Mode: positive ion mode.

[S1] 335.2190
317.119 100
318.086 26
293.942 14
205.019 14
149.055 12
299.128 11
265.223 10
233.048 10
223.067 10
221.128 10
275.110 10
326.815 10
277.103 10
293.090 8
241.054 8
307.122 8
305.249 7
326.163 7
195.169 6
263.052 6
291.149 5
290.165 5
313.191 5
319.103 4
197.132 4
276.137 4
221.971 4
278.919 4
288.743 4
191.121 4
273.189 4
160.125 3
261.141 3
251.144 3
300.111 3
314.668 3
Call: Tentative composition C20H31O4+. Much of the strong signal is not assigned to this ion. Elutes at 5.8 min.

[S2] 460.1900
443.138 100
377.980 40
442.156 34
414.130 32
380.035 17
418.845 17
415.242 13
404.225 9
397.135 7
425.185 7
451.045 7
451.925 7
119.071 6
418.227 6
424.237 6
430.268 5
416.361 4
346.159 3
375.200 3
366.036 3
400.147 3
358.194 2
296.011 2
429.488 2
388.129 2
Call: Tentative composition C20H26N7O6+. Much of the strong signal is not assigned to this ion. Elutes at 8.3 min.

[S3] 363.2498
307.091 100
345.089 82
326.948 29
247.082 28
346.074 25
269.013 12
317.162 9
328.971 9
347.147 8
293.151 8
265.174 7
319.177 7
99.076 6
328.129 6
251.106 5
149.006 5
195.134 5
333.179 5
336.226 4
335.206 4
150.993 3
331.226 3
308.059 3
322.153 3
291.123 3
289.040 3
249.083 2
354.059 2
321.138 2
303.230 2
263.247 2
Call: Tentative composition C22H35O4+. Much of the strong signal is not assigned to this ion. Elutes at 7.8 min.

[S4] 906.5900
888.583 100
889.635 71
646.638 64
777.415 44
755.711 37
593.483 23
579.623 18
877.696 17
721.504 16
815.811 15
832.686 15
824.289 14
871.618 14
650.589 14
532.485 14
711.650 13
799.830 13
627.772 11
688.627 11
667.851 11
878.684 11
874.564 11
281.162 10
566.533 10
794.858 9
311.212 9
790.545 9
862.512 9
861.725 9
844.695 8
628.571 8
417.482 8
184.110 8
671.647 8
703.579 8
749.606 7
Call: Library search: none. No formula scored well. Mass differences fit H2O to 888.583, CH4O to 874.564. Elutes at 26.3 min.

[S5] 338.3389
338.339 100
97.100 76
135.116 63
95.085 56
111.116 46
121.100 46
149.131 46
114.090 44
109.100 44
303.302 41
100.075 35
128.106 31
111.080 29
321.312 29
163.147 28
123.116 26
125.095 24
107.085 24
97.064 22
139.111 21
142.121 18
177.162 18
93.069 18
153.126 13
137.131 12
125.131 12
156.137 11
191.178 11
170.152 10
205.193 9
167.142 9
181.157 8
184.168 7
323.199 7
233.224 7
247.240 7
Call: C22H44NO+; most likely C22H43NO as [M+H]+. No structure assigned. Elutes at 31.0 min.

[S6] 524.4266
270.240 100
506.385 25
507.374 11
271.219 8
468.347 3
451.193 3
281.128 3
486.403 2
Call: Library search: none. Formula candidates: C31H58NO5+, score 0.35. Elutes at 28.9 min.

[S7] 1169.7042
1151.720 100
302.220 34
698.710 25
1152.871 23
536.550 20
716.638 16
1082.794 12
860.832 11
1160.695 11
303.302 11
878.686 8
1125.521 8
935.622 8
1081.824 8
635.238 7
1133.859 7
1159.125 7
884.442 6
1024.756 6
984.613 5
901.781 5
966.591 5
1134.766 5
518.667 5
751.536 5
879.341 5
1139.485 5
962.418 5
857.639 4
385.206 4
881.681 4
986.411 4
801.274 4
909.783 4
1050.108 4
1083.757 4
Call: Peaks explained: 303.302 C22H39+, 302.220 C18H28N3O+. Tentative composition C54H97N12O16+. Much of the strong signal is not assigned to this ion. Elutes at 23.2 min.

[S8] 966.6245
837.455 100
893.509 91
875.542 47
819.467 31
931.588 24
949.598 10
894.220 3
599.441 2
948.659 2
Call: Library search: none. No formula scored well. Mass differences fit NH3 to 949.598, H2O + NH3 to 931.588. Elutes at 23.6 min.

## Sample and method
Species: Homo sapiens
Instrument: LTQ Orbitrap Velos
Preparation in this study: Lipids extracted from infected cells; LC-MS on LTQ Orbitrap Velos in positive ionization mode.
Sample: treatment: mock infection; dose: MOI 5; method: lipidomics, positive ionization, LTQ Orbitrap Velos; strain: 2B4; time: 36 h post-infection; material: cells
Project: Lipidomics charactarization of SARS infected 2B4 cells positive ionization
